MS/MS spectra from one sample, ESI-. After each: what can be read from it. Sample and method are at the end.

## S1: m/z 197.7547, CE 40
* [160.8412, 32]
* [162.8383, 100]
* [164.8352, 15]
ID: Reads as inorganic or metal-containing ion. The spectrum may be mixed. It comes off at 6.3 min.

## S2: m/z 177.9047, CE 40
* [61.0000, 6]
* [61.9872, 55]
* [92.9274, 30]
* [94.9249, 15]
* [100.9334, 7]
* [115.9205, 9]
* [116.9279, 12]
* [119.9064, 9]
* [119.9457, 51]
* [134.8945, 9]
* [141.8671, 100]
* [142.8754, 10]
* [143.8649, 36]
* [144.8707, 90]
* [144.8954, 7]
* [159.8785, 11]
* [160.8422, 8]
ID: Reads as inorganic or metal-containing ion. It comes off at 6.3 min.

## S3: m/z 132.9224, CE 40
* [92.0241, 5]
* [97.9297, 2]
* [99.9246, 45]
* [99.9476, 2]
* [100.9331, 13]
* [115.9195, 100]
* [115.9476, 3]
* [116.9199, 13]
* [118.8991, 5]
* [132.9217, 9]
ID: Reads as inorganic or metal-containing ion. It comes off at 6.3 min.

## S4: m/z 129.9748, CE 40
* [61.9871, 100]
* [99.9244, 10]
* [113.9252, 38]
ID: Reads as inorganic or metal-containing ion. It comes off at 6.3 min.

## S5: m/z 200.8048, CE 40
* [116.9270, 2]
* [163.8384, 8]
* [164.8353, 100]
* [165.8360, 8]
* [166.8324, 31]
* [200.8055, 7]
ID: Reads as inorganic or metal-containing ion. It comes off at 6.3 min.

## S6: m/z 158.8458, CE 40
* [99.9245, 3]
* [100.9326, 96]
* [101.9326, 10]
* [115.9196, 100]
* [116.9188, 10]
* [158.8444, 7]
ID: Reads as inorganic or metal-containing ion. The spectrum may be mixed. It comes off at 6.3 min.

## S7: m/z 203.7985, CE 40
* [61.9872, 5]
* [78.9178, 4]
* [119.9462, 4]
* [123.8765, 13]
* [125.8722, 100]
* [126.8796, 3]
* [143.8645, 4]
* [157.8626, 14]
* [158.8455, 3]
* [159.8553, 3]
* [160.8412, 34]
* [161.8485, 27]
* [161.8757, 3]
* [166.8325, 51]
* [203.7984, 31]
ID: Reads as inorganic or metal-containing ion. It comes off at 6.3 min.

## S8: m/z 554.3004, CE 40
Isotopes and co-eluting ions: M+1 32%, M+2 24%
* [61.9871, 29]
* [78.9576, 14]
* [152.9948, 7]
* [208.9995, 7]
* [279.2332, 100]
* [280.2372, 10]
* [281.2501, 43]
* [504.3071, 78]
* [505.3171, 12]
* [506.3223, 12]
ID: Tentative composition C26H50ClNO7P-. This scan alone may not settle the call. It comes off at 6.3 min.

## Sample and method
Source: Homo sapiens
Acquired on: Thermo Q Exactive HF-X Orbitrap
Study design: Untargeted metabolomics of ferroptosis-resistant gastric cancer cells (SNU-668, Erastin-resistant) with ESRP1 knocked down by shRNA versus non-targeting control shRNA. The study asks how loss of ESRP1 changes cell metabolism.
This injection: method: negative ion mode; strain: SNU-668 Erastin-resistant; material: gastric cancer cells; genotype: non-targeting control shRNA; chromatography: Reversed phase; ACQUITY UPLC HSS T3 (100 x 2.1 mm, 1.8 µm)
Dataset: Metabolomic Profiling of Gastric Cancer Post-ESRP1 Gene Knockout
